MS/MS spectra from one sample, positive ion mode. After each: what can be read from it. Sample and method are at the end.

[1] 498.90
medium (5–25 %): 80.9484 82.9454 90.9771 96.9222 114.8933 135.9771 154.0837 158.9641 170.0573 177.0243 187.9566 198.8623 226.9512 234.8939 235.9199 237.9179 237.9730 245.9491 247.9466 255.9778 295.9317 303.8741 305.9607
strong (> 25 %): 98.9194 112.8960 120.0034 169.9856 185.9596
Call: Likely inorganic or metal-containing ion. It comes off at 164 s.

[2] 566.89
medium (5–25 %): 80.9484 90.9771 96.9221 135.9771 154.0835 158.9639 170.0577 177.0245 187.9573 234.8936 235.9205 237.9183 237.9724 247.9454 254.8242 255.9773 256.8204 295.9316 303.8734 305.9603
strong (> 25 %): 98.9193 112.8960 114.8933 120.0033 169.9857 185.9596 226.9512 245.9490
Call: Likely inorganic or metal-containing ion. It comes off at 163 s.

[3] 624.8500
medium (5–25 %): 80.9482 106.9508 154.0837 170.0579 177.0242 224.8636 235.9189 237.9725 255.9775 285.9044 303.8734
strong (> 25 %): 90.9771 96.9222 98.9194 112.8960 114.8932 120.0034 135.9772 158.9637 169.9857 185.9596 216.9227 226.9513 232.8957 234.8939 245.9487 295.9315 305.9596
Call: Likely inorganic or metal-containing ion. It comes off at 163 s.

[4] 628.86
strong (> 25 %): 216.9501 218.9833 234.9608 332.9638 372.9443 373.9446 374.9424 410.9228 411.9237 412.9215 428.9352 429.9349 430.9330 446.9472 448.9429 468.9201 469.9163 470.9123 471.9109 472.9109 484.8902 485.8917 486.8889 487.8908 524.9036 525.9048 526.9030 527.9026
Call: Likely inorganic or metal-containing ion. It comes off at 152 s.

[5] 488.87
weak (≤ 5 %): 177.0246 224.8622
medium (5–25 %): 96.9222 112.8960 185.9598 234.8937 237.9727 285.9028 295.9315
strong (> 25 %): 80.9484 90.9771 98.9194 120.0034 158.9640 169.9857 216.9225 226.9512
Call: Likely inorganic or metal-containing ion. It comes off at 163 s.

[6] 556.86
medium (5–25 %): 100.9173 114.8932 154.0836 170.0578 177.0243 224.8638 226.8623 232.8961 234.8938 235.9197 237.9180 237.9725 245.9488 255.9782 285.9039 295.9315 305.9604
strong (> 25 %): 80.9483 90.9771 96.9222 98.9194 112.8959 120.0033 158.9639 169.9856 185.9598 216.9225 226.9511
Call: Likely inorganic or metal-containing ion. It comes off at 163 s.

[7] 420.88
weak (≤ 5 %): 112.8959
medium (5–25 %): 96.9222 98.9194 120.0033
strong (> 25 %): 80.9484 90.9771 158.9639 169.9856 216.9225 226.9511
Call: Likely inorganic or metal-containing ion. It comes off at 163 s.

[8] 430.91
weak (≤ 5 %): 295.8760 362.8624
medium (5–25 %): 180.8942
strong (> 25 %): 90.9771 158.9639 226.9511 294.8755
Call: Likely inorganic or metal-containing ion. It comes off at 160 s.

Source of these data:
Source: Theonella swinhoei
Mass spectrometer: Q Exactive
Preparation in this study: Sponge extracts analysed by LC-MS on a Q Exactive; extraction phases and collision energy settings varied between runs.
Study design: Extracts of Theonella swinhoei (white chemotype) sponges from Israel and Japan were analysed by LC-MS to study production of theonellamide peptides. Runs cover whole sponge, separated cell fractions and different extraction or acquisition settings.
Material: sponge tissue
Study: Theonella swinhoei (white chemotype)
Repository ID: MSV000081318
